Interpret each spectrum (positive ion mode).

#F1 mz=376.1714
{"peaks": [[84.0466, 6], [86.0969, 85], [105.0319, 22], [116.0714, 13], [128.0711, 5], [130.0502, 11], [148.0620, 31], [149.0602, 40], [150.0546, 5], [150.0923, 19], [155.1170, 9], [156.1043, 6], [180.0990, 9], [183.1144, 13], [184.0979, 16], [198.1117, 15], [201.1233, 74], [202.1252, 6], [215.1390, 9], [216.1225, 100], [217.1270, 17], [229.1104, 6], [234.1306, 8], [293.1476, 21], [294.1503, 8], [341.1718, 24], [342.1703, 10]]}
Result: Likely formula C15H25N3O8 ([M+H]+, ion C15H26N3O8+). A better scan would help confirm this. Elutes at 43 s.
Annotated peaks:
  216.1225 C10H18NO4+
  215.1390 C10H19N2O3+
  201.1233 C9H17N2O3+
  198.1117 C10H16NO3+
  184.0979 C9H14NO3+
  183.1144 C9H15N2O2+
  180.0990 C5H14N3O4+
  156.1043 C8H14NO2+
  155.1170 C8H15N2O+
  150.0923 C9H12NO+
  150.0546 C8H8NO2+
  149.0602 C9H9O2+
  148.0620 C5H10NO4+
  130.0502 C5H8NO3+
  128.0711 C6H10NO2+
  116.0714 C5H10NO2+
  86.0969 C5H12N+

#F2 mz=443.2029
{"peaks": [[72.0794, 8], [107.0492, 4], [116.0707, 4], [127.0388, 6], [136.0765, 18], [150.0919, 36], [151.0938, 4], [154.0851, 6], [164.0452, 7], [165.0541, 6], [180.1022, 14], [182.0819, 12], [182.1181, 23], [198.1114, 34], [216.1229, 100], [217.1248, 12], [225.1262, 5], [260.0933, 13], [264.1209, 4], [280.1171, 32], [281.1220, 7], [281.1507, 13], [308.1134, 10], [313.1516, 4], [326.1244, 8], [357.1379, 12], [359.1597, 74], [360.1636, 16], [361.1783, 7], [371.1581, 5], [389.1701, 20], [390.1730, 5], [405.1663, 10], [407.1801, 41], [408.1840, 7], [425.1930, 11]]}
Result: Likely formula C20H30N2O9 ([M+H]+, ion C20H31N2O9+). Likely class: Carboxylic acids and derivatives. Elutes at 35 s.
Annotated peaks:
  425.1930 C20H29N2O8+ (H2O lost)
  407.1801 C20H27N2O7+ (2 H2O lost)
  389.1701 C20H25N2O6+ (3 H2O lost)
  361.1783 C19H25N2O5+ (CH6O4 lost)
  359.1597 C19H23N2O5+ (CH8O4 lost)
  326.1244 C15H20NO7+
  313.1516 C12H25O9+
  308.1134 C15H18NO6+
  281.1507 C14H21N2O4+
  280.1171 C14H18NO5+
  216.1229 C10H18NO4+
  198.1114 C10H16NO3+
  182.1181 C10H16NO2+
  182.0819 C9H12NO3+
  180.1022 C10H14NO2+
  165.0541 C9H9O3+
  154.0851 C8H12NO2+
  150.0919 C9H12NO+
  136.0765 C8H10NO+
  127.0388 C6H7O3+
  116.0707 C5H10NO2+
  107.0492 C7H7O+
  72.0794 C4H10N+
Chance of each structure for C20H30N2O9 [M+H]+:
  18% CC(C)C(NCC1(O)OCC(O)C(O)C1O)C(=O)NC(Cc1ccc(O)cc1)C(=O)O
  10% CC(C)C(NCC(=O)C(O)C(O)C(O)CO)C(=O)NC(Cc1ccc(O)cc1)C(=O)O (in silico)
  72% something else

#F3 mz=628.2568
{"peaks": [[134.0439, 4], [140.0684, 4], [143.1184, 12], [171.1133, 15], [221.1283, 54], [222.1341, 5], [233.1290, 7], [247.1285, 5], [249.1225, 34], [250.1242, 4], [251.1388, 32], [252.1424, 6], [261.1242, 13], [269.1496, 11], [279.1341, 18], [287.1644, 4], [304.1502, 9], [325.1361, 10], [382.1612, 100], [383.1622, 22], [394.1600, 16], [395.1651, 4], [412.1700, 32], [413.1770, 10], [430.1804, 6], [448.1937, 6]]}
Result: Tentative formulas, best first: C24H42N3O16+ (100% of fragment height). Elutes at 31 s.

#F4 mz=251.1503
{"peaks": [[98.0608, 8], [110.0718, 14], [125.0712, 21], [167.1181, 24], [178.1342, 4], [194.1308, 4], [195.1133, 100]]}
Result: Likely formula C12H18N4O2 ([M+H]+, ion C12H19N4O2+). Elutes at 26 s.
Annotated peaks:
  195.1133 C10H15N2O2+ (C2H4N2 lost)
  178.1342 C10H16N3+ (C2H3NO2 lost)
  167.1181 C9H15N2O+ (C3H4N2O lost)
  125.0712 C6H9N2O+
  110.0718 C5H8N3+
  98.0608 C5H8NO+
Chance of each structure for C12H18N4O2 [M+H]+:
  37% Cyclo(histidyl-leucyl), CC(C)CC1NC(=O)C(Cc2cnc[nH]2)NC1=O
  63% something else

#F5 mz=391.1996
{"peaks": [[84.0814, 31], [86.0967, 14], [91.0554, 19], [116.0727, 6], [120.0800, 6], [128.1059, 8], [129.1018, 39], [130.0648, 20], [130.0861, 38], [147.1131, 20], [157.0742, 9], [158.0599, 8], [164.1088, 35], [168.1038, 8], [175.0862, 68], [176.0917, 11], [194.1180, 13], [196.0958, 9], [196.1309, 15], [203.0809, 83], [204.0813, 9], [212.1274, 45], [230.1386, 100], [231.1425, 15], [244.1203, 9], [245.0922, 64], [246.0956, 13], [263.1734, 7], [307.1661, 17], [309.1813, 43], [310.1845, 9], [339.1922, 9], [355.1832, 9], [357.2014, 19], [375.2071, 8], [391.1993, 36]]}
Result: Likely formula C19H26N4O5 ([M+H]+, ion C19H27N4O5+). Elutes at 53 s.
Annotated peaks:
  391.1993 C19H27N4O5+ (precursor)
  309.1813 C16H25N2O4+ (C3H2N2O lost)
  307.1661 C16H23N2O4+ (C3H4N2O lost)
  245.0922 C13H13N2O3+
  244.1203 C11H18NO5+
  230.1386 C11H20NO4+
  204.0813 C15H10N+
  203.0809 C11H11N2O2+
  196.1309 C6H18N3O4+
  194.1180 C11H16NO2+
  175.0862 C10H11N2O+
  168.1038 C9H14NO2+
  164.1088 C10H14NO+
  158.0599 C10H8NO+
  147.1131 C6H15N2O2+
  130.0861 C6H12NO2+
  130.0648 C9H8N+
  129.1018 C6H13N2O+
  120.0800 C8H10N+
  116.0727 C5H10NO2+
  91.0554 C7H7+
  86.0967 C5H12N+
  84.0814 C5H10N+
Chance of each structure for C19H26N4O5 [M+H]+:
  15% NCCCCC(NC(=O)CC1NC(=O)C(Cc2ccccc2)NC1=O)C(=O)O (in silico)
  85% something else

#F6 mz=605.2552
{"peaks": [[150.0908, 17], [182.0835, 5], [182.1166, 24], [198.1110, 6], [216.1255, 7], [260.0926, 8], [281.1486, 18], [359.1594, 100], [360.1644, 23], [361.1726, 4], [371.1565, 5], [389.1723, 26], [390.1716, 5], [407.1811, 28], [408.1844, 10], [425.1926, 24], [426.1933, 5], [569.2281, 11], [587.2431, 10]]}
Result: Likely formula C26H40N2O14 ([M+H]+, ion C26H41N2O14+). Elutes at 35 s.
Annotated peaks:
  587.2431 C26H39N2O13+ (H2O lost)
  425.1926 C20H29N2O8+
  371.1565 C14H27O11+
  361.1726 C13H29O11+
  281.1486 C14H21N2O4+
  260.0926 C14H14NO4+
  216.1255 C10H18NO4+
  182.1166 C10H16NO2+
  182.0835 C9H12NO3+
  150.0908 C9H12NO+
Chance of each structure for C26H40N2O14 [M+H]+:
  13% CC(C)C(NCC1(O)OCC(O)C(OC2OC(CO)C(O)C(O)C2O)C1O)C(=O)NC(Cc1ccc(O)cc1)C(=O)O (in silico)
  4% CC(C)C(NCC(=O)C(O)C(OC1OC(CO)C(O)C(O)C1O)C(O)CO)C(=O)NC(Cc1ccc(O)cc1)C(=O)O (in silico)
  83% something else

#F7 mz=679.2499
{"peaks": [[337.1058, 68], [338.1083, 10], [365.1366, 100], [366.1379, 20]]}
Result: Tentative formulas, best first: C29H43O18+ (96% of fragment height). Elutes at 72 s.

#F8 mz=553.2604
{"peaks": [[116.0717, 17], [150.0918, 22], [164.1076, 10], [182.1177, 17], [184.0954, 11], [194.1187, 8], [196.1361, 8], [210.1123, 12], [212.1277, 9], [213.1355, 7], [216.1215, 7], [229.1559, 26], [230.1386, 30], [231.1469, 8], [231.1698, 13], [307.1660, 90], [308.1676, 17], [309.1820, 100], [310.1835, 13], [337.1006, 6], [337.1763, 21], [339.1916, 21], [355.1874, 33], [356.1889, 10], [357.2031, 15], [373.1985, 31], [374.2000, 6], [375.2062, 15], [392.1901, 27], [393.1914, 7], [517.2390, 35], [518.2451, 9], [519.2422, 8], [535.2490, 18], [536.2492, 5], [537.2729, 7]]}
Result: Tentative composition C23H41N2O13+. Elutes at 71 s.
Annotated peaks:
  535.2490 C23H39N2O12+ (H2O lost)
  517.2390 C23H37N2O11+ (2 H2O lost)
  392.1901 C17H30NO9+
  373.1985 C17H29N2O7+
  357.2031 C17H29N2O6+
  355.1874 C17H27N2O6+
  339.1916 C17H27N2O5+
  337.1006 C9H21O13+
  309.1820 C16H25N2O4+
  231.1698 C11H23N2O3+
  230.1386 C11H20NO4+
  229.1559 C11H21N2O3+
  216.1215 C10H18NO4+
  212.1277 C11H18NO3+
  210.1123 C11H16NO3+
  196.1361 C11H18NO2+
  194.1187 C11H16NO2+
  182.1177 C10H16NO2+
  164.1076 C10H14NO+
  150.0918 C9H12NO+
  116.0717 C5H10NO2+

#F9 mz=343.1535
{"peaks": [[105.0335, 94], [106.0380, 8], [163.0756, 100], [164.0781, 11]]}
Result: [M+H]+ of C20H22O5; best candidate, uncertain: Di(propylene glycol) dibenzoate, CC(COCC(C)OC(=O)c1ccccc1)OC(=O)c1ccccc1. Elutes at 3 s.
Annotated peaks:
  163.0756 C10H11O2+
  105.0335 C7H5O+
Chance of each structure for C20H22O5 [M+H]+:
  61% Di(propylene glycol) dibenzoate, CC(COCC(C)OC(=O)c1ccccc1)OC(=O)c1ccccc1
  11% 2-(2-benzoyloxypropoxy)propyl benzoate, CC(COC(=O)c1ccccc1)OCC(C)OC(=O)c1ccccc1
  10% 3-(3-benzoyloxypropoxy)propyl benzoate, O=C(OCCCOCCCOC(=O)c1ccccc1)c1ccccc1
  9% 2-(1-benzoyloxypropan-2-yloxy)propyl benzoate, CC(COC(=O)c1ccccc1)OC(C)COC(=O)c1ccccc1
  9% something else

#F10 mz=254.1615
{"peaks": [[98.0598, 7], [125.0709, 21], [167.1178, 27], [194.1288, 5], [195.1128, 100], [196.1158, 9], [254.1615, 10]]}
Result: [M+H]+ of C11H19N5O2; a weak lead is Verpacamide A, NC(N)=NCCCC1NC(=O)C2CCCN2C1=O or something close to it. Elutes at 24 s.
Annotated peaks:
  254.1615 C11H20N5O2+ (precursor)
  195.1128 C10H15N2O2+ (CH5N3 lost)
  194.1288 C10H16N3O+ (CH4N2O lost)
  167.1178 C9H15N2O+ (C2H5N3O lost)
  125.0709 C6H9N2O+
  98.0598 C5H8NO+
Chance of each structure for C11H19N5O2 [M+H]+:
  59% Verpacamide A, NC(N)=NCCCC1NC(=O)C2CCCN2C1=O
  41% something else

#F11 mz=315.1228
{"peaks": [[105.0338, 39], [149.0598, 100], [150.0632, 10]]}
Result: [M+H]+ of C18H18O5; best candidate, uncertain: Diethylene glycol dibenzoate, O=C(OCCOCCOC(=O)c1ccccc1)c1ccccc1. Elutes at 35 s.
Annotated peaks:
  149.0598 C9H9O2+
  105.0338 C7H5O+
Chance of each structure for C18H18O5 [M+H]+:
  56% Diethylene glycol dibenzoate, O=C(OCCOCCOC(=O)c1ccccc1)c1ccccc1
  44% something else

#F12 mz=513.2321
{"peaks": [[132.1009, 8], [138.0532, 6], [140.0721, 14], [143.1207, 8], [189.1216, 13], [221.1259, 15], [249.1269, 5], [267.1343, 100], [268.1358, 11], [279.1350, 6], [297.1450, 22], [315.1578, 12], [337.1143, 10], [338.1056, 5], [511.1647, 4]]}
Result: Likely formula C20H36N2O13 ([M+H]+, ion C20H37N2O13+). Elutes at 42 s.
Annotated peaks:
  337.1143 C13H21O10+
  279.1350 C14H19N2O4+
  267.1343 C13H19N2O4+
  140.0721 C7H10NO2+
  132.1009 C6H14NO2+

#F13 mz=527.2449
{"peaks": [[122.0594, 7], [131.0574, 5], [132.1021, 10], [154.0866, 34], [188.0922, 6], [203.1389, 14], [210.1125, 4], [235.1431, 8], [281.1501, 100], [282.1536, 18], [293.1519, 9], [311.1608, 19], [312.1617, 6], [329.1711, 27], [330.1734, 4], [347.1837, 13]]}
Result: Likely formula C21H38N2O13 ([M+H]+, ion C21H39N2O13+). Elutes at 38 s.
Annotated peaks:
  347.1837 C15H27N2O7+
  329.1711 C15H25N2O6+
  281.1501 C14H21N2O4+
  235.1431 C13H19N2O2+
  210.1125 C11H16NO3+
  203.1389 C9H19N2O3+
  188.0922 C8H14NO4+
  154.0866 C8H12NO2+
  132.1021 C6H14NO2+
  122.0594 C7H8NO+

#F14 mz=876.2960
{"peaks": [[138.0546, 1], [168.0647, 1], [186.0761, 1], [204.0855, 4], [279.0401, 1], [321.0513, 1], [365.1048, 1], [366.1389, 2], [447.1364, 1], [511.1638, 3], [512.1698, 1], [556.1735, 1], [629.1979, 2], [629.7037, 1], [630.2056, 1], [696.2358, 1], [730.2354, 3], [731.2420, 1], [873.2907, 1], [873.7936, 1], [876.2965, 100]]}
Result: [M+Na]+ of C32H55NO25; a weak lead is CC(=O)NC1C(OC2C(O)C(CO)OC(OC3C(CO)OC(O)C(O)C3OC3OC(C)C(O)C(O)C3O)C2O)OC(CO)C(O)C1OC1OC(CO)C(O)C(O)C1O or something close to it. Elutes at 16 s.
Annotated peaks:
  876.2965 C32H55NNaO25+ (precursor)
  730.2354 C26H45NNaO21+
  696.2358 C26H43NNaO19+
  630.2056 C20H40NO21+
  556.1735 C17H34NO19+
Chance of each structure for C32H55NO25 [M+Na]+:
  7% CC(=O)NC1C(OC2C(O)C(CO)OC(OC3C(CO)OC(O)C(O)C3OC3OC(C)C(O)C(O)C3O)C2O)OC(CO)C(O)C1OC1OC(CO)C(O)C(O)C1O
  3% Lacto-N-fucopentaose V, CC(=O)NC1C(OC2C(O)C(CO)OC(OC(C(O)CO)C(OC3OC(C)C(O)C(O)C3O)C(O)C=O)C2O)OC(CO)C(O)C1OC1OC(CO)C(O)C(O)C1O
  3% CC(=O)NC1C(OC2C(CO)OC(O)C(O)C2O)OC(CO)C(O)C1OC1OC(CO)C(OC2OC(C)C(O)C(O)C2O)C(OC2OC(CO)C(O)C(O)C2O)C1O
  87% something else

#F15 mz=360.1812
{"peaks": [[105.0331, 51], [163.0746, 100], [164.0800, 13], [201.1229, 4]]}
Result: [M+NH4]+ of C20H22O5; best candidate, uncertain: Di(propylene glycol) dibenzoate, CC(COCC(C)OC(=O)c1ccccc1)OC(=O)c1ccccc1. Elutes at 36 s.
Annotated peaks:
  163.0746 C10H11O2+
  105.0331 C7H5O+
Chance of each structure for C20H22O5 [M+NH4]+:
  63% Di(propylene glycol) dibenzoate, CC(COCC(C)OC(=O)c1ccccc1)OC(=O)c1ccccc1
  14% 2-(2-benzoyloxypropoxy)propyl benzoate, CC(COC(=O)c1ccccc1)OCC(C)OC(=O)c1ccccc1
  6% 2-(1-benzoyloxypropan-2-yloxy)propyl benzoate, CC(COC(=O)c1ccccc1)OC(C)COC(=O)c1ccccc1
  4% 3-(3-benzoyloxypropoxy)propyl benzoate, O=C(OCCCOCCCOC(=O)c1ccccc1)c1ccccc1
  13% something else

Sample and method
Organism or sample type: Homo sapiens
Instrument: maXis
Preparation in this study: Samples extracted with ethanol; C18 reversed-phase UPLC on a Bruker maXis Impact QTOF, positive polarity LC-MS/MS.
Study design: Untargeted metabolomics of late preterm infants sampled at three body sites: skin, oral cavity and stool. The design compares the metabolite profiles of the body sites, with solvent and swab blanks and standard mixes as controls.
Sample metadata: clinical group: healthy late preterm infant; method: C18 RP-UPLC maXis Impact positive mode; material: feces
Accession: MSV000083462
